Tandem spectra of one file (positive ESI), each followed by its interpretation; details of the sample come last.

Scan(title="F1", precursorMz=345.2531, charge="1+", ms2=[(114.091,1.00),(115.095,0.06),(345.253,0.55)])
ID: Tentative composition C21H33N2O2+. (p = 0.73). Retention time: 1.6 min.

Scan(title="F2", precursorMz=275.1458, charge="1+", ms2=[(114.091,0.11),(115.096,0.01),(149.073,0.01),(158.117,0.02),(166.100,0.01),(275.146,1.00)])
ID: The ion is C11H24NaO6+. Another ion of the same compound would help confirm this. Retention time: 1.7 min.

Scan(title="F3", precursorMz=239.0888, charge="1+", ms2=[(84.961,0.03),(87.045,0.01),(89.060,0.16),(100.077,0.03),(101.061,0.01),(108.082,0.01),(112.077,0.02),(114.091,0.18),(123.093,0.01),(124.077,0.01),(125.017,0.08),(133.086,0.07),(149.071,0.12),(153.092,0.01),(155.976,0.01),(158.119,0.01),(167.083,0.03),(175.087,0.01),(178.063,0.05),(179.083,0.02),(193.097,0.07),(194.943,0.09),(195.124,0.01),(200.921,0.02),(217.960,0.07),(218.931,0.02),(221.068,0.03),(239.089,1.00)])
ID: Tentative composition C10H16NaO5+. Another ion of the same compound would help confirm this. Retention time: 1.7 min.

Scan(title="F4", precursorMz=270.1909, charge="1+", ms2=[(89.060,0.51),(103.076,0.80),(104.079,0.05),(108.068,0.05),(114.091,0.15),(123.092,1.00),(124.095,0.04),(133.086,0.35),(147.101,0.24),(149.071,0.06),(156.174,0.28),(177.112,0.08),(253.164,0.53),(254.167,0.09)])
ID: Neutral losses: NH3 to 253.164. The ion is C11H28NO6+. Class: Organooxygen compounds. (p = 1.00). Retention time: 1.7 min.

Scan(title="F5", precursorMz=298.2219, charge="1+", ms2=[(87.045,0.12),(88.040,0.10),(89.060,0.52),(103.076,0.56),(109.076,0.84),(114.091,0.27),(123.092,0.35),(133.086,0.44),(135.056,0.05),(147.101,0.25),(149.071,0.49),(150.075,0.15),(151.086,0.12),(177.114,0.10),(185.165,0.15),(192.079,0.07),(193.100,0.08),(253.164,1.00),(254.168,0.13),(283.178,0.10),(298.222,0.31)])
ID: Neutral losses: C2H7N to 253.164. Tentative composition C13H32NO6+. A better scan would help confirm this. (p = 0.75). Retention time: 1.7 min.

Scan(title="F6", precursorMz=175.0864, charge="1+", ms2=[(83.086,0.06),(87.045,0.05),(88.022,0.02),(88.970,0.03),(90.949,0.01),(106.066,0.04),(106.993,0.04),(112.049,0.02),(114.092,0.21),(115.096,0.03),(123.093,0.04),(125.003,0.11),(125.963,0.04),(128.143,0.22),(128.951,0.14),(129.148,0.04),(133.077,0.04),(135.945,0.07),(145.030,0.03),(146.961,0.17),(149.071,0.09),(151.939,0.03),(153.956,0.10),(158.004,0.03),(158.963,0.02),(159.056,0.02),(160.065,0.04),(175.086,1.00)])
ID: Neutral losses: C2H2O to 133.077. Small ions: 123.093 C7H11N2+, 106.066 C7H8N+, 83.086 C6H11+. No formula scored well. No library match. Retention time: 1.7 min.

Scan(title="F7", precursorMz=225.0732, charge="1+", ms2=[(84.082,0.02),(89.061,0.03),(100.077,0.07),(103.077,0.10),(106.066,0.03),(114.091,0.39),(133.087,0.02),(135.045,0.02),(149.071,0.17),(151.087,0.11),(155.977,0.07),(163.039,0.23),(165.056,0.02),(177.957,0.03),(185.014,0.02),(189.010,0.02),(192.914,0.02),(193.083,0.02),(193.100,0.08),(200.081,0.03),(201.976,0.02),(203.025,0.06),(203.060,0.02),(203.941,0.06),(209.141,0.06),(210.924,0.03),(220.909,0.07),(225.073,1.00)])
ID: The ion is C9H14NaO5+. Another ion of the same compound would help confirm this. Retention time: 1.7 min.

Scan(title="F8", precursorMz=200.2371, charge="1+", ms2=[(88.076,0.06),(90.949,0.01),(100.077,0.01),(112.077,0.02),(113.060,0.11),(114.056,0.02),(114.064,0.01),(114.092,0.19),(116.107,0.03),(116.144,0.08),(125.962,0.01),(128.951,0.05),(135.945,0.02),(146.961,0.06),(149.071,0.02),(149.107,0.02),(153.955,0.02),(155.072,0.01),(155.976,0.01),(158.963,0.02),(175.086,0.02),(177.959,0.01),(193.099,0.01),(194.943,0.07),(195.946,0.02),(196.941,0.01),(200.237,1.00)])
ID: Tentative composition C13H30N+. Retention time: 1.7 min.

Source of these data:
Species: Homo sapiens
Instrument: Q Exactive
Study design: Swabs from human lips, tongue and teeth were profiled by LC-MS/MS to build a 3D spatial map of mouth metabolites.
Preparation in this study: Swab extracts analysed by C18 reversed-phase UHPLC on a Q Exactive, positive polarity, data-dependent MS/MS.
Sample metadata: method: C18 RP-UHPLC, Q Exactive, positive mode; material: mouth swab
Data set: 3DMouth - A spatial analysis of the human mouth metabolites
Keywords: Human, Swab, Mouth, Teeth
Repository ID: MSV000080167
